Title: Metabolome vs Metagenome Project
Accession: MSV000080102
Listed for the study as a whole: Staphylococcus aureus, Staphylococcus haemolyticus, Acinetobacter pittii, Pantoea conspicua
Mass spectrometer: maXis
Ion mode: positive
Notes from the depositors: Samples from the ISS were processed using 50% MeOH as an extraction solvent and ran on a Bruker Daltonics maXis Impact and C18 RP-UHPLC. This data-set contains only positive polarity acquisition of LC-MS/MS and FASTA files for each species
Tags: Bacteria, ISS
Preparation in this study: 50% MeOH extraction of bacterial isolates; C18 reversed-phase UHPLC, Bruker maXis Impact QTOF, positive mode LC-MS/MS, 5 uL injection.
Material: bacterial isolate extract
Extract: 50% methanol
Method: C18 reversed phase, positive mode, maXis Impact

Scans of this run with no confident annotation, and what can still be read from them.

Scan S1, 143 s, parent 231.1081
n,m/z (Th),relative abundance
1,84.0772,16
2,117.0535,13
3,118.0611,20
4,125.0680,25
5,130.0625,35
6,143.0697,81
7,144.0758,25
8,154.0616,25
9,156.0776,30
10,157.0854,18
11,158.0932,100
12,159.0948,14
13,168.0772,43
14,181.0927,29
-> Candidate ion formulas, none certain: C8H15N4O4+ 0.87. The first would be C8H14N4O4 as [M+H]+. Under C8H15N4O4+: fragment formulas: 181.0927 C4H13N4O4+, 168.0772 C7H10N3O2+, 154.0616 C6H8N3O2+, 118.0611 C3H8N3O2+.

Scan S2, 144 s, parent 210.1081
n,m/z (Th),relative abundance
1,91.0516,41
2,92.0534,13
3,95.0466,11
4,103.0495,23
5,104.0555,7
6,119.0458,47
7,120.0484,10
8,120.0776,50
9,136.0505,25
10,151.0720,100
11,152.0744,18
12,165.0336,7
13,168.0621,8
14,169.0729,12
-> Low-mass fragments fit 103.0495 C3H7N2O2+. Candidate ion formulas, none certain: C6H16N3O5+ 0.16.

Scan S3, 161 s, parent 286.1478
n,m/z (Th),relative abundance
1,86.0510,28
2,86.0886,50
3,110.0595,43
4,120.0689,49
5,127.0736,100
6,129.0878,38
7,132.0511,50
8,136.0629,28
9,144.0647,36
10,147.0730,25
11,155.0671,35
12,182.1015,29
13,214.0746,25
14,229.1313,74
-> Low-mass fragments fit 144.0647 C6H10NO3+.

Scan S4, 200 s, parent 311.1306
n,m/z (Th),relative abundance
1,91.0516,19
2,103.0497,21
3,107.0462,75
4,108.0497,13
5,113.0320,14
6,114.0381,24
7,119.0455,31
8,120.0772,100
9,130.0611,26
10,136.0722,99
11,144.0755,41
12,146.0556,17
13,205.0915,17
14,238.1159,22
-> Low-mass fragments fit 103.0497 C3H7N2O2+.

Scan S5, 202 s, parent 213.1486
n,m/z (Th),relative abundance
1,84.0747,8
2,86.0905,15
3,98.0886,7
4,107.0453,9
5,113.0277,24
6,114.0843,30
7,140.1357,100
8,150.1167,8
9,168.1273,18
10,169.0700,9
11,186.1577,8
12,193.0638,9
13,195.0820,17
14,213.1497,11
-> Neutral losses: CH3NO to 168.1273.

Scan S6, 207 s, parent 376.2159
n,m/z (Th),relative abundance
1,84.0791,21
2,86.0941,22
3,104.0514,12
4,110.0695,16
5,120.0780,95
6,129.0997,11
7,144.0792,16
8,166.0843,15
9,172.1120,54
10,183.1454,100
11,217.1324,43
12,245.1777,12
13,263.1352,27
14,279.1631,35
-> Low-mass fragments fit 172.1120 C12H14N+.

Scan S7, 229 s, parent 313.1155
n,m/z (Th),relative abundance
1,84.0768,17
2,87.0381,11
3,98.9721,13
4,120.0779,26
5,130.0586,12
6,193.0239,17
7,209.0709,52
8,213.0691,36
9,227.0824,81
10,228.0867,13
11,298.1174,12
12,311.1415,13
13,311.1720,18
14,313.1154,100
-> Tentative composition C15H18N2NaO4+.

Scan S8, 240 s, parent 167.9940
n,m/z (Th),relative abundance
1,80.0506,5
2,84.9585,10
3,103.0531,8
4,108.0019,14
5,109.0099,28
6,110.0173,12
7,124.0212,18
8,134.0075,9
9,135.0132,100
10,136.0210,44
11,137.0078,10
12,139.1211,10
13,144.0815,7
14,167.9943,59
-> Tentatively 2-Mercaptobenzothiazole, Sc1nc2ccccc2s1 (C7H5NS2, [M+H]+). This spectrum alone may not be enough to confirm it. Confidence 0.58.
Chance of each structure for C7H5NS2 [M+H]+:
- 2-Mercaptobenzothiazole, Sc1nc2ccccc2s1, p=0.58
- not listed, p=0.42
Annotated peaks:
- 108.0019 C6H4S+•
- 109.0099 C6H5S+ (loss of CHNS)
- 124.0212 C6H6NS+ (loss of CS)
- 135.0132 C7H5NS+•
- 136.0210 C7H6NS+ (loss of S)
- 167.9943 precursor

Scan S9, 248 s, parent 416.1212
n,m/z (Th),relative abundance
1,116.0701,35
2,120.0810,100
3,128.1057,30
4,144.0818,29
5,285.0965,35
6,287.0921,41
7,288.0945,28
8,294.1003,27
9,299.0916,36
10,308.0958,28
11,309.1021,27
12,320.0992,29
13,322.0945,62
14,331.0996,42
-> Likely iron adduct ion: FeC17H30NO5S+. Confidence 0.52.

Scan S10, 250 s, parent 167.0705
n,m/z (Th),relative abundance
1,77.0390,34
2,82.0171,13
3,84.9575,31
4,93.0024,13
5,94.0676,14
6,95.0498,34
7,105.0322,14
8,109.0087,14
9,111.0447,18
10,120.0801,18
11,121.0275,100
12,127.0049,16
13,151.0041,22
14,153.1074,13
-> Neutral losses: C2H6O to 121.0275. Candidate ion formulas, none certain: C9H11O3+ 0.79. The first would be C9H10O3 as [M+H]+. Under C9H11O3+: assigned ions: 121.0275 C7H5O2+, 111.0447 C6H7O2+, 95.0498 C6H7O+, 77.0390 C6H5+.

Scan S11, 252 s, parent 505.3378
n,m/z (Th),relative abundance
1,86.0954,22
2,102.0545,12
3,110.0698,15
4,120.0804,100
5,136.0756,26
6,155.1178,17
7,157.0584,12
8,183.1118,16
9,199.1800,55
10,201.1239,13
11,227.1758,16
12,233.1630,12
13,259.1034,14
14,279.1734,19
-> Tentative composition C27H45N4O5+. Confidence 0.57.
Annotated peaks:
- 86.0954 C5H12N+
- 102.0545 C4H8NO2+
- 120.0804 C8H10N+
- 136.0756 C8H10NO+
- 155.1178 C8H15N2O+
- 183.1118 C9H15N2O2+
- 199.1800 C11H23N2O+
- 201.1239 C9H17N2O3+
- 227.1758 C12H23N2O2+
- 259.1034 C9H15N4O5+

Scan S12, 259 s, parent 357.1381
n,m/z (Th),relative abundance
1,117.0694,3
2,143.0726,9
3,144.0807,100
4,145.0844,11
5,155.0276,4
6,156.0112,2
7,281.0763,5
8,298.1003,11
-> Tentatively bacillamide C, CC(=O)NC(C)c1nc(C(=O)NCCc2c[nH]c3ccccc23)cs1 (C18H20N4O2S, [M+H]+). Confidence 0.64.
Chance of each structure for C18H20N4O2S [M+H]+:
- bacillamide C, CC(=O)NC(C)c1nc(C(=O)NCCc2c[nH]c3ccccc23)cs1, p=0.64
- not listed, p=0.36
Annotated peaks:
- 144.0807 C10H10N+
- 155.0276 C6H7N2OS+
- 298.1003 C16H16N3OS+ (loss of C2H5NO)

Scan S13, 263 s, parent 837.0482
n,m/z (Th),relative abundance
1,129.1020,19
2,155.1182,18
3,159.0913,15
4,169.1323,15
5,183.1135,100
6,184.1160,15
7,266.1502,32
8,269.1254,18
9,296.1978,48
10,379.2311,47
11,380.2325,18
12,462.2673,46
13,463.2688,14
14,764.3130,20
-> Low-mass fragments fit 159.0913 C10H11N2+, 155.1182 C8H15N2O+. Often a marker: 159.0913 (tryptophan immonium); isomers are possible.

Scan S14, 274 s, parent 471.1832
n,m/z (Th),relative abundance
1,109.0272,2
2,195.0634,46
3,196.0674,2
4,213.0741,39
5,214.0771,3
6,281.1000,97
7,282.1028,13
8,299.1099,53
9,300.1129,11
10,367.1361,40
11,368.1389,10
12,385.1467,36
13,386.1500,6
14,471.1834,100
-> [M+Na]+ of C20H32O11, probably CC(O)CC(=O)OC(C)CC(=O)OC(C)CC(=O)OC(C)CC(=O)OC(C)CC(=O)O. Likely class: Carboxylic acids and derivatives. Confidence 0.77.
Chance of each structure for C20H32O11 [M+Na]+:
- CC(O)CC(=O)OC(C)CC(=O)OC(C)CC(=O)OC(C)CC(=O)OC(C)CC(=O)O, p=0.77
- not listed, p=0.23
Annotated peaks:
- 195.0634 C8H12NaO4+
- 213.0741 C8H14NaO5+
- 299.1099 C12H20NaO7+ (loss of C8H12O4)
- 471.1834 precursor

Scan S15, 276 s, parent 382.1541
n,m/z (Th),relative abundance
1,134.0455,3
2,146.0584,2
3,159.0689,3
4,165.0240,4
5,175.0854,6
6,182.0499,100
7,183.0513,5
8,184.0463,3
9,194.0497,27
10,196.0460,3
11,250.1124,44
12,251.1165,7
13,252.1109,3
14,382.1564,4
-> [M+H]+ of C16H23N5O4S, probably CSc1nc(NCC=C(C)C)c2ncn(C3OC(CO)C(O)C3O)c2n1. Likely class: Purine nucleosides. Confidence 0.75.
Chance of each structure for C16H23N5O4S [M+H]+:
- CSc1nc(NCC=C(C)C)c2ncn(C3OC(CO)C(O)C3O)c2n1, p=0.75
- not listed, p=0.25
Annotated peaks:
- 182.0499 C6H8N5S+
- 194.0497 C7H8N5S+ (loss of C9H16O4)
- 250.1124 C11H16N5S+ from *n1cnc2c(NCC=C(C)C)nc(SC)nc21
- 382.1564 precursor

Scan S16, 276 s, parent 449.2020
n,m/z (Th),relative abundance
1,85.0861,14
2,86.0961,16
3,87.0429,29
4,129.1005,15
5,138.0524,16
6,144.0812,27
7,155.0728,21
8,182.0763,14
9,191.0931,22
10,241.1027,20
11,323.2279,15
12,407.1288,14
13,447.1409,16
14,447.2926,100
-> Low-mass fragments fit 144.0812 C10H10N+, 86.0961 C5H12N+. Often a marker: 86.0961 (leucine or isoleucine immonium); isomers are possible.

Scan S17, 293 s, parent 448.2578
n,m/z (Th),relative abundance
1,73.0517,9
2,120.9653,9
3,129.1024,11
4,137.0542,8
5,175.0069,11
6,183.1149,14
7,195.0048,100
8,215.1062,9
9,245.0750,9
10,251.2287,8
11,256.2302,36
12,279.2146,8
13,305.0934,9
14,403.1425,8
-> Low-mass fragments fit 129.1024 C6H13N2O+.

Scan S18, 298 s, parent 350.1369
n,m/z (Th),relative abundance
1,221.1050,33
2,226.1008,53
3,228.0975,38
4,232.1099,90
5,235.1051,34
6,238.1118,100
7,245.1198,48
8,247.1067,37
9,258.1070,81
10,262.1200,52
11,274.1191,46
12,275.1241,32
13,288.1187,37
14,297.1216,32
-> Candidate ion formulas, none certain: C13H24N3O6S+ 0.08.

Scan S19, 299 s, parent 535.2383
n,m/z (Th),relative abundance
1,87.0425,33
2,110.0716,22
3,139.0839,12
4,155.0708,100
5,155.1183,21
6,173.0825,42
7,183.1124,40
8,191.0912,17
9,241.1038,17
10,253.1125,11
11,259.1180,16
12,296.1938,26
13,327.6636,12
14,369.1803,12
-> Composition C24H39O13+; not identified further. This ion alone may not settle the call.

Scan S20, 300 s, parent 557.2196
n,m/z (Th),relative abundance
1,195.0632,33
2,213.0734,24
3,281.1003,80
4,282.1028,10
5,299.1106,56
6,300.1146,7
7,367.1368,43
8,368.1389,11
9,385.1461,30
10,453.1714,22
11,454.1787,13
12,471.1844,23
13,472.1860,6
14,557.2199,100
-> [M+Na]+ of C24H38O13, probably CC(O)CC(=O)OC(C)CC(=O)OC(C)CC(=O)OC(C)CC(=O)OC(C)CC(=O)OC(C)CC(=O)O. Likely class: Carboxylic acids and derivatives. Confidence 0.77.
Chance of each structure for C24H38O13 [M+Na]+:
- CC(O)CC(=O)OC(C)CC(=O)OC(C)CC(=O)OC(C)CC(=O)OC(C)CC(=O)OC(C)CC(=O)O, p=0.77
- not listed, p=0.23
Annotated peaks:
- 195.0632 C8H12NaO4+
- 213.0734 C8H14NaO5+
- 385.1461 C16H26NaO9+ (loss of C8H12O4)
- 453.1714 C20H30NaO10+ (loss of C4H8O3)
- 454.1787 C20H31NaO10+•
- 557.2199 precursor

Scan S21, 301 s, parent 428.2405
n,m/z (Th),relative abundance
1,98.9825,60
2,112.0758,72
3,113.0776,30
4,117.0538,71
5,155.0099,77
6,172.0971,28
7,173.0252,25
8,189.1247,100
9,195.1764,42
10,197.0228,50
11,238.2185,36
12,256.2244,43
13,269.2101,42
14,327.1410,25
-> Low-mass fragments fit 172.0971 C8H14NO3+, 117.0538 C5H9O3+, 112.0758 C6H10NO+.

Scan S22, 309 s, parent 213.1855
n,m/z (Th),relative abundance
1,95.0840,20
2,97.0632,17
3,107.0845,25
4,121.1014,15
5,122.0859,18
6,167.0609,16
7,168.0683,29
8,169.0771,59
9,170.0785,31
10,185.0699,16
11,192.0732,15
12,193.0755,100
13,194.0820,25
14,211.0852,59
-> Likely formula C13H24O2 ([M+H]+, ion C13H25O2+). Much of the strong signal is not assigned to this ion.

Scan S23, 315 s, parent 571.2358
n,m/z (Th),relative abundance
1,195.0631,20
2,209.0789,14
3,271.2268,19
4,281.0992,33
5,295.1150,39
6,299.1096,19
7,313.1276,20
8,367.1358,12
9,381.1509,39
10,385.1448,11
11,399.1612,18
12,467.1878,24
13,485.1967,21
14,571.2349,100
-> No confident match or formula.

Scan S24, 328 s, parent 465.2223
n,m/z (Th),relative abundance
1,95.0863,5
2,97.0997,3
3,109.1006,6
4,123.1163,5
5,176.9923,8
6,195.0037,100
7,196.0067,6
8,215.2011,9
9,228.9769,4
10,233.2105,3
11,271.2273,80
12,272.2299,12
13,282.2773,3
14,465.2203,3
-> Likely formula C19H39O9P ([M+Na]+, ion C19H39NaO9P+). Likely class: Glycerophospholipids. Confidence 0.95.
Annotated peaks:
- 95.0863 C7H11+
- 109.1006 C8H13+
- 123.1163 C9H15+
- 176.9923 C3H7NaO5P+
- 195.0037 C3H9NaO6P+
- 215.2011 C13H27O2+
- 271.2273 C16H31O3+ (loss of C3H8NaO6P)
- 465.2203 precursor

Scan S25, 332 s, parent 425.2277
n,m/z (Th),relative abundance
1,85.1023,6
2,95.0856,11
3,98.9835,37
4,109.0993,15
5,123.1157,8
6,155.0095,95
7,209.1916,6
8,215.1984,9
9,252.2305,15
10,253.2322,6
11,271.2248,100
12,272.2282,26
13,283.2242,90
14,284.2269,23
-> Tentative composition C19H38O8P+. Likely class: Glycerophospholipids. Confidence 0.87.
Annotated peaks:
- 95.0856 C7H11+
- 98.9835 H4O4P+
- 123.1157 C9H15+
- 155.0095 C3H8O5P+
- 271.2248 C16H31O3+ (loss of C3H7O5P)

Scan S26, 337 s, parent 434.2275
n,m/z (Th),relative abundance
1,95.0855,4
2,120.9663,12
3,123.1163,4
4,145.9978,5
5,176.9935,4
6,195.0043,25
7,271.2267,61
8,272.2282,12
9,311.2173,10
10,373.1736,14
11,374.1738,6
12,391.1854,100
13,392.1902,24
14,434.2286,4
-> Probably LPE 13:0, C18H38NO7P, as [M+Na]+. Confidence 0.80.
Annotated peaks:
- 123.1163 C9H15+
- 145.9978 C2H6NNaO3P+
- 271.2267 C16H31O3+ (loss of C2H7NNaO4P)
- 311.2173 C16H32NaO4+ (loss of C2H6NO3P)
- 373.1736 C16H31NaO6P+ (loss of C2H7NO)
- 391.1854 C16H33NaO7P+ (loss of C2H5N)
- 434.2286 precursor

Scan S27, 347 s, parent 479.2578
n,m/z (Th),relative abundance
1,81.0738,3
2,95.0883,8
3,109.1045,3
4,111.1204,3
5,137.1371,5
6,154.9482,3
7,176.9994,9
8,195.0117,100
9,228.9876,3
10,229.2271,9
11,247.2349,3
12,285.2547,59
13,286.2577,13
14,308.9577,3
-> Candidate ion formulas, none certain: C25H39N2O5S+ 0.10.

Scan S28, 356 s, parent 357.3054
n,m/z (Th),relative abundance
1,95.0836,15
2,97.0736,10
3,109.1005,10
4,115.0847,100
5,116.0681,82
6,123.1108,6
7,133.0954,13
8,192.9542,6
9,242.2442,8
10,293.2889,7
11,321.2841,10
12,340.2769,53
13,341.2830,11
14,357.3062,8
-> Neutral losses: NH3 to 340.2769. Low-mass fragments fit 109.1005 C8H13+.

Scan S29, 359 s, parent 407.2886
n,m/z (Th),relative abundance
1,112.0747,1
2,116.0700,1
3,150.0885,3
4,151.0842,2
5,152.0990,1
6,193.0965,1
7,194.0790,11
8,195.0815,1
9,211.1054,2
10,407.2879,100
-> Likely formula C21H40N2O4 ([M+Na]+, ion C21H40N2NaO4+). Confidence 0.89.
Annotated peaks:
- 112.0747 C6H10NO+
- 116.0700 C5H10NO2+
- 150.0885 C7H13NNaO+
- 151.0842 C6H12N2NaO+
- 193.0965 C10H13N2O2+
- 194.0790 C8H13NNaO3+
- 211.1054 C8H16N2NaO3+ (loss of C13H24O)
- 407.2879 precursor
